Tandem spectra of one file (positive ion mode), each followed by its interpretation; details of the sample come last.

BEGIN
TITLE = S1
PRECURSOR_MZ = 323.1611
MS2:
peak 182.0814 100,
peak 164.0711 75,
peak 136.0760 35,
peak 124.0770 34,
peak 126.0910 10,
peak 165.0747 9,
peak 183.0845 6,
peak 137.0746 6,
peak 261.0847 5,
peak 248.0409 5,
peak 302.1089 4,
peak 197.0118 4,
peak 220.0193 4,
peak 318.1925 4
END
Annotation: Ion formula probably C16H23N2O5+. tR 2.6 min.
Assigned peaks: m/z 126.0910 C7H12NO+; m/z 136.0760 C8H10NO+; m/z 164.0711 C9H10NO2+; m/z 182.0814 C9H12NO3+; m/z 261.0847 C13H13N2O4+ loss of C3H10O

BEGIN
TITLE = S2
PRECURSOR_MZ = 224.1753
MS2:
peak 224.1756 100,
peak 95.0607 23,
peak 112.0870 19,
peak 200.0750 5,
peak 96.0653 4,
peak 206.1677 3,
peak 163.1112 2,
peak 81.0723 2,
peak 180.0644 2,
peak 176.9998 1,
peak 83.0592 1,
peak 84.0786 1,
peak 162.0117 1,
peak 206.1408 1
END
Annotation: [M+H]+ of C12H21N3O; a weak lead is histamine-C7:0, CCCCCCC(=O)NCCc1ncc[nH]1 or something close to it. tR 2.6 min.
Possible structures for C12H21N3O [M+H]+ (probability): 44% histamine-C7:0, CCCCCCC(=O)NCCc1ncc[nH]1; 3% N-[2-(1H-imidazol-5-yl)ethyl]heptanamide, CCCCCCC(=O)NCCc1cnc[nH]1; 53% none of these
Assigned peaks: m/z 83.0592 C4H7N2+; m/z 95.0607 C5H7N2+; m/z 112.0870 C5H10N3+; m/z 163.1112 C11H15O+ loss of CH7N3; m/z 224.1756 C12H22N3O+ (precursor)

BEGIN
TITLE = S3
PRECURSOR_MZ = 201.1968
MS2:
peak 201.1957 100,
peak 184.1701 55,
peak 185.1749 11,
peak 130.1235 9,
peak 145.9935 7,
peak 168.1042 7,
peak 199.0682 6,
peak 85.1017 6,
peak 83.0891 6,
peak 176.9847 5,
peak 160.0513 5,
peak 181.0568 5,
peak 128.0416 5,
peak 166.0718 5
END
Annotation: Likely formula C11H24N2O ([M+H]+, ion C11H25N2O+). tR 2.6 min.
Possible structures for C11H24N2O [M+H]+ (probability): 5% N-(3-aminopropyl)octanamide, CCCCCCCC(=O)NCCCN; 5% N-(2-aminoethyl)nonanamide, CCCCCCCCC(=O)NCCN; 90% none of these
Assigned peaks: m/z 85.1017 C6H13+; m/z 184.1701 C11H22NO+ loss of NH3; m/z 201.1957 C11H25N2O+ (precursor)

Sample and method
Organism: Homo sapiens
Acquired on: impact
Preparation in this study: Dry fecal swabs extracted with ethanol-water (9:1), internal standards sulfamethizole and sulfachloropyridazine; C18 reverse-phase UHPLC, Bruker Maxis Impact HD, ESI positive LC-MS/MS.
Clinical group: healthy
Time: day 24
Method: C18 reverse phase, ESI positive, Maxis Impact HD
Extract: ethanol-water (9:1)
Material: feces
Dataset: Malawi Legume Study
